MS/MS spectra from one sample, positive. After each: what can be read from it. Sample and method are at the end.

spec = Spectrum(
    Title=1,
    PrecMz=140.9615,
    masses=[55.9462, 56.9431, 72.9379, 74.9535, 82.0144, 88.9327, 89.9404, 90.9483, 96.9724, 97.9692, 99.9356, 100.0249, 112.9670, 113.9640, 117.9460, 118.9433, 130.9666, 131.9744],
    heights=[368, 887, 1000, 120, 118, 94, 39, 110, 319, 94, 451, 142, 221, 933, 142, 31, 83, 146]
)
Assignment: Reads as inorganic or metal-containing ion. Estimated probability 0.80. RT = 0.6 min CE 30.

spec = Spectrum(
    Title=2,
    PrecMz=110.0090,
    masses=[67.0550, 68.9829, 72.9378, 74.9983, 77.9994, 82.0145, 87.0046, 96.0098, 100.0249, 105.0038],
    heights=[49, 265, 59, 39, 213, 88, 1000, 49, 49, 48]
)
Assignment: Reads as magnesium adduct ion (MgC3H4NO2+). Estimated probability 0.76. RT = 0.6 min CE 30.

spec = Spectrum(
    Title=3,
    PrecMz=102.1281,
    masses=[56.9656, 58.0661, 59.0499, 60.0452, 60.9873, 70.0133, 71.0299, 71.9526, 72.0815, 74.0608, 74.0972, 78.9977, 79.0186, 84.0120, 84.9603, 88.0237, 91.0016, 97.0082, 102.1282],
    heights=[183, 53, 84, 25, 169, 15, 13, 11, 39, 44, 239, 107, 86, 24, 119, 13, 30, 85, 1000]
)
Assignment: C6H16N+; most likely C6H15N as [M+H]+. No structure assigned. The spectrum may be mixed. RT = 0.6 min CE 30.

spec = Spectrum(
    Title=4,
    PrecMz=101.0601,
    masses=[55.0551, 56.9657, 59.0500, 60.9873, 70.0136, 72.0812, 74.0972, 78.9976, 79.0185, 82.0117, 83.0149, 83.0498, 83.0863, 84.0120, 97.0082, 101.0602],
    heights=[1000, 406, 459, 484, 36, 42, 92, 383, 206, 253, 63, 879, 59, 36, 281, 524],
    annotation=["C4H7+ (loss of CH2O2)", "", "C3H7O+ (loss of C2H2O)", "", "", "", "", "", "", "", "", "C5H7O+ (loss of H2O)", "", "", "", "precursor"]
)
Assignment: C5H9O2+; most likely C5H8O2 as [M+H]+. No structure assigned. Estimated probability 0.75. RT = 0.6 min CE 30.
Candidates for C5H8O2 [M+H]+, with the chance of each: 5-valerolactone, O=C1CCCCO1 (19%); 3,3-Dimethylacrylic acid, CC(C)=CC(=O)O (5%); Acetylacetone, CC(=O)CC(C)=O (4%); something else (72%)

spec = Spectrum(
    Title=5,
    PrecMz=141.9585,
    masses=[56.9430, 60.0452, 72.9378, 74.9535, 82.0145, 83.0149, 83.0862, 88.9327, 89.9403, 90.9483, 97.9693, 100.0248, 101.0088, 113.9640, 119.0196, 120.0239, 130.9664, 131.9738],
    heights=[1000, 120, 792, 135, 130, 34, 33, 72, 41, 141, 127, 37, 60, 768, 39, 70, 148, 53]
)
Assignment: Reads as inorganic or metal-containing ion. Estimated probability 0.80. RT = 0.6 min CE 30.

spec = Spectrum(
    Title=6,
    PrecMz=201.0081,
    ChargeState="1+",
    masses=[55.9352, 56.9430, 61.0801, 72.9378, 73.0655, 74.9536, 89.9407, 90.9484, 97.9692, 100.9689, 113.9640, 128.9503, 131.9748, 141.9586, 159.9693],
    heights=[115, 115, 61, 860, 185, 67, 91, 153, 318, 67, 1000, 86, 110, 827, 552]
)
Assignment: Reads as inorganic or metal-containing ion. Estimated probability 0.80. RT = 0.6 min CE 30.

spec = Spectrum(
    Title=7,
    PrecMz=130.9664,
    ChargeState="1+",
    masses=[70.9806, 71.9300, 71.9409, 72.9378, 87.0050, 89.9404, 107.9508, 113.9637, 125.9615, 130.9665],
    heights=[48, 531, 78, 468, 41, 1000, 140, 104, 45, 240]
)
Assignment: Reads as inorganic or metal-containing ion. Estimated probability 0.80. RT = 0.7 min CE 30.

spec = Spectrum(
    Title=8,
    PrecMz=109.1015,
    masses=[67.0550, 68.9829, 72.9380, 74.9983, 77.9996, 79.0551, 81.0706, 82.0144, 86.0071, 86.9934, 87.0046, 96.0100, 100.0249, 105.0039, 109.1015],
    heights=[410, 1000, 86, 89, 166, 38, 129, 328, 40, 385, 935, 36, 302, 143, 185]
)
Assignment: The ion is C8H13+. This scan alone may not settle the call. Much of the strong signal is not assigned to this ion. RT = 0.7 min CE 30.

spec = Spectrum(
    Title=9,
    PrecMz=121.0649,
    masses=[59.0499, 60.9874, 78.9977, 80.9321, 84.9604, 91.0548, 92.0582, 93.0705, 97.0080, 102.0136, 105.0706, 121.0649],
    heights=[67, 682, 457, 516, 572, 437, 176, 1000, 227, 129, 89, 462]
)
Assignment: Ion formula probably C8H9O+. The call may need more than this one scan. RT = 0.7 min CE 30.

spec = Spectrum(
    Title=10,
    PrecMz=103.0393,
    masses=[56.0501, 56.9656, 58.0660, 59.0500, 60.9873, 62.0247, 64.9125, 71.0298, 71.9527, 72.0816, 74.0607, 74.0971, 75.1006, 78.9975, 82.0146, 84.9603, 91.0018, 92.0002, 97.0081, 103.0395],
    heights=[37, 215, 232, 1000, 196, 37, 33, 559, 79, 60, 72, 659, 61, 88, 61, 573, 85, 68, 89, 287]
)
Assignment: Ion formula probably C4H7O3+. This scan alone may not settle the call. RT = 0.7 min CE 30.

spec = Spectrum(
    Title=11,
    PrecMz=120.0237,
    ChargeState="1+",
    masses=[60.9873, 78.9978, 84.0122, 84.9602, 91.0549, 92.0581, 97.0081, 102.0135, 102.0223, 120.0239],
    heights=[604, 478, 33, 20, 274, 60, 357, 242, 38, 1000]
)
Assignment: Losses from the precursor: H2O to 102.0135. No formula scored well. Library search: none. RT = 0.7 min CE 30.

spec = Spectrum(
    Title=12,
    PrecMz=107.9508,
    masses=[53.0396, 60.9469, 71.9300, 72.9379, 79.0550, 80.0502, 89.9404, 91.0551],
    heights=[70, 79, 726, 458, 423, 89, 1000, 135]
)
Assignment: Reads as iron adduct ion (FeH4O3+). Estimated probability 0.97. RT = 0.7 min CE 30.

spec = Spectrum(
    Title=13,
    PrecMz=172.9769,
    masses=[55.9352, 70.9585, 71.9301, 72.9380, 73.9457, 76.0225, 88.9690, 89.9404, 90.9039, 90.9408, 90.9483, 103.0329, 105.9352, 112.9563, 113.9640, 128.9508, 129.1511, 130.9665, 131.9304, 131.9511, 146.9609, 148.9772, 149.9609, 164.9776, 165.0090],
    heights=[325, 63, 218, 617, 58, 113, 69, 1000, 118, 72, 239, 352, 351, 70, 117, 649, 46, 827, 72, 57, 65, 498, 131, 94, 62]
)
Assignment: Reads as inorganic or metal-containing ion. Estimated probability 0.80. The spectrum may be mixed. RT = 0.7 min CE 30.

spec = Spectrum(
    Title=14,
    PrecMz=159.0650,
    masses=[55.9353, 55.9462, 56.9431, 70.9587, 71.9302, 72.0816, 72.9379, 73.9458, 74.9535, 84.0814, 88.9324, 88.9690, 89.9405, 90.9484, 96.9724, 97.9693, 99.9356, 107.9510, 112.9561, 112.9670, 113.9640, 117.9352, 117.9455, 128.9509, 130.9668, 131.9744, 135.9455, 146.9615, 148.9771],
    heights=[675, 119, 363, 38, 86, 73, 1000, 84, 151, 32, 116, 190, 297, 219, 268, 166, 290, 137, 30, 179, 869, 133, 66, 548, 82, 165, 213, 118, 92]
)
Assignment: Ion formula probably C7H11O4+. This scan alone may not settle the call. Much of the strong signal is not assigned to this ion. The spectrum may be mixed. RT = 0.7 min CE 30.

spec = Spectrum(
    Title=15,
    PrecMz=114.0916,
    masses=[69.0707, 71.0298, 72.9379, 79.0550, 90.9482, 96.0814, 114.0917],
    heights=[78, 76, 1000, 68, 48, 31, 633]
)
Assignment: Ion formula probably C6H12NO+. Possibly formed in the source. Much of the strong signal is not assigned to this ion. The spectrum may be mixed. RT = 0.7 min CE 30.

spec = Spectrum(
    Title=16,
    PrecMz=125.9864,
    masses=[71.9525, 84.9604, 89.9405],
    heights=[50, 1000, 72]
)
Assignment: Reads as inorganic or metal-containing ion. Estimated probability 0.80. RT = 0.7 min CE 30.

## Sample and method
Species: Homo sapiens
Mass spectrometer: Thermo Q Exactive Orbitrap
Run details: method: positive mode, reversed phase; material: cultured cells; treatment: normoxia (control); time: 24 h; strain: T24 bladder cancer cell line; chromatography: Reversed phase; Acquity UPLC HSS T3 (150 x 2.1mm,1.8um)
Project: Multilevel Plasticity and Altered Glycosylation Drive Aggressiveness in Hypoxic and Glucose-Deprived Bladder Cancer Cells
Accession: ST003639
